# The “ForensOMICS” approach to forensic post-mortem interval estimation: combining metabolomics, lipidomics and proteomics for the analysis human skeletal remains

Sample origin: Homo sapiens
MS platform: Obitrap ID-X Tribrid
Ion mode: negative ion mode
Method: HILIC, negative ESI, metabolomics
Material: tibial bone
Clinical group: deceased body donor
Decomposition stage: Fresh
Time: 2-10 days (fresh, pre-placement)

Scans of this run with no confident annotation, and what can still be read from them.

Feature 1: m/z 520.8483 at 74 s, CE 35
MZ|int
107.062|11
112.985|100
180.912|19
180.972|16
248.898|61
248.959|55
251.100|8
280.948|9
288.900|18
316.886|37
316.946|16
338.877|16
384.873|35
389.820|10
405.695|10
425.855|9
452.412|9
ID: Likely inorganic or metal-containing ion. The spectrum may be mixed.

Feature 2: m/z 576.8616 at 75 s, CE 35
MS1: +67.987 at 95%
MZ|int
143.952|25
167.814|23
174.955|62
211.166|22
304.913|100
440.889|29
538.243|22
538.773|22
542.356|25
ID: Likely inorganic or metal-containing ion.

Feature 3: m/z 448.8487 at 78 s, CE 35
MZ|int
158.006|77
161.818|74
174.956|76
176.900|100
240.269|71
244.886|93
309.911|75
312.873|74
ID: Likely inorganic or metal-containing ion. The spectrum may be mixed.

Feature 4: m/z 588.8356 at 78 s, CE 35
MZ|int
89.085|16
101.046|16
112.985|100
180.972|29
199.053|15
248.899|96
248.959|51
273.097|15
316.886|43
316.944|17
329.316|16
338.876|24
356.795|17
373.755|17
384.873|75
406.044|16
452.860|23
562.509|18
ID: Likely inorganic or metal-containing ion. The spectrum may be mixed.

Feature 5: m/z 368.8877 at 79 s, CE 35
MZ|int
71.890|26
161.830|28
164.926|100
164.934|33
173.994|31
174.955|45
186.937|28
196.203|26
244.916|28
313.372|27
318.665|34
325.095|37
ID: Likely inorganic or metal-containing ion. The spectrum may be mixed.

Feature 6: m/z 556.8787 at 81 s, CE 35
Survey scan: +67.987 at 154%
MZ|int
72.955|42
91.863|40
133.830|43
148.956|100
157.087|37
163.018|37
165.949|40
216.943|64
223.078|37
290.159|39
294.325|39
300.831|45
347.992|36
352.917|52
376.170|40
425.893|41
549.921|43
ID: Likely inorganic or metal-containing ion.

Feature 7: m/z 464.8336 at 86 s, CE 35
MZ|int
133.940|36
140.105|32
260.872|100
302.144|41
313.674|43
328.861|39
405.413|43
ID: Likely inorganic or metal-containing ion.

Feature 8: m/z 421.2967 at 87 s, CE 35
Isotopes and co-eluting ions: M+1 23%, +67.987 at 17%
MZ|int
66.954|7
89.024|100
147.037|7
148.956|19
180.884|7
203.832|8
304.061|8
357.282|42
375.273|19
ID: Mass differences fit CH2O2 + H2O to 357.282. Formula: undetermined. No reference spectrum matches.

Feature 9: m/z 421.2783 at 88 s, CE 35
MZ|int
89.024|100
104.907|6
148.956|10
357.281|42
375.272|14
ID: Candidate ion formulas, none certain: C25H41O3S- 0.30. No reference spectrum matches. The spectrum may be mixed.

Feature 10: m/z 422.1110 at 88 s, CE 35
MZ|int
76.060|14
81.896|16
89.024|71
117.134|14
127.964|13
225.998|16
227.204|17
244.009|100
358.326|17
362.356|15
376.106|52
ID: Mass differences fit CH2O2 to 376.106. Candidate ion formulas, none certain: C19H20NO10- 0.42; C16H24NO10S- 0.09; C18H21N3O7P- 0.08. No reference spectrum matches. The spectrum may be mixed.

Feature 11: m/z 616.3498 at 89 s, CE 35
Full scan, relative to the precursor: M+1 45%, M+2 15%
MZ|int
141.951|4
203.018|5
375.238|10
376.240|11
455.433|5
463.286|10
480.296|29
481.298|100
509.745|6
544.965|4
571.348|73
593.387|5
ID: Candidate ion formulas, none certain: C34H50NO9- 0.17; C31H54NO9S- 0.14. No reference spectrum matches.

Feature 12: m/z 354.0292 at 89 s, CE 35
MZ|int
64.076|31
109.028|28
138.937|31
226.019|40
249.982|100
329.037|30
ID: Tentative composition C16H14Cl2NO4-. This scan alone may not settle the call.
Fragment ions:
109.028 C6H5O2-
138.937 C3HCl2O2-
226.019 C11H10Cl2N- loss of C5H4O4
249.982 C12H6Cl2NO- loss of C4H8O3

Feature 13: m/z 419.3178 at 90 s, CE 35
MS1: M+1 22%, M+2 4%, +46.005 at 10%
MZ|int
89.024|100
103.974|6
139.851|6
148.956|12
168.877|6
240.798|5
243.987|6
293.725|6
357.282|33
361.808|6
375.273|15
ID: Candidate ion formulas, none certain: C26H43O4- 0.37; C23H47O4S- 0.08. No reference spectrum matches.

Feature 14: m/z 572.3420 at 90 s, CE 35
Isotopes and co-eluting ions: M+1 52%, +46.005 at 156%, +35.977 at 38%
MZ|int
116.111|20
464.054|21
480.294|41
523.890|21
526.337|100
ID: Mass differences fit CH2O2 to 526.337. Candidate ion formulas, none certain: C29H50NO10- 0.25. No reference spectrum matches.

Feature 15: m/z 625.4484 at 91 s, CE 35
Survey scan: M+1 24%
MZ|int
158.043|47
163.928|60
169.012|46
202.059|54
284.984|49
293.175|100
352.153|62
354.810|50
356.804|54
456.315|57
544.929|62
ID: Tentative composition C36H63O8-. The selected precursor is its M+2 isotope peak.

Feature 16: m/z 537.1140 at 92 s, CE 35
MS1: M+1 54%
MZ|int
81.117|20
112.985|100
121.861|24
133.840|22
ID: Likely inorganic or metal-containing ion.

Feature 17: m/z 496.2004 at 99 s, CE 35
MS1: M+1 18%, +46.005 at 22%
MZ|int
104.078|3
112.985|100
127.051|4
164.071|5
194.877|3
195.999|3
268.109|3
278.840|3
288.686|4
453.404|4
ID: Formula: undetermined. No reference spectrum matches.

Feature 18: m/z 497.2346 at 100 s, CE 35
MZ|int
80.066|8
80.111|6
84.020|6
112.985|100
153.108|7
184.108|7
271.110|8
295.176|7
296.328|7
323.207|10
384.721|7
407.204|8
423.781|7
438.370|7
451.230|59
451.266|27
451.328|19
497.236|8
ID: Mass differences fit CH2O2 to 451.230. Candidate ion formulas, none certain: C27H34FN4O2S- 0.16. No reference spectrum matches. The spectrum may be mixed.

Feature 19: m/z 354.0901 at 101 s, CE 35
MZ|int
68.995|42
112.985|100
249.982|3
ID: Tentative composition C20H17ClNO3-. This ion alone may not settle the call. Much of the strong signal is not assigned to this ion. The spectrum may be mixed.
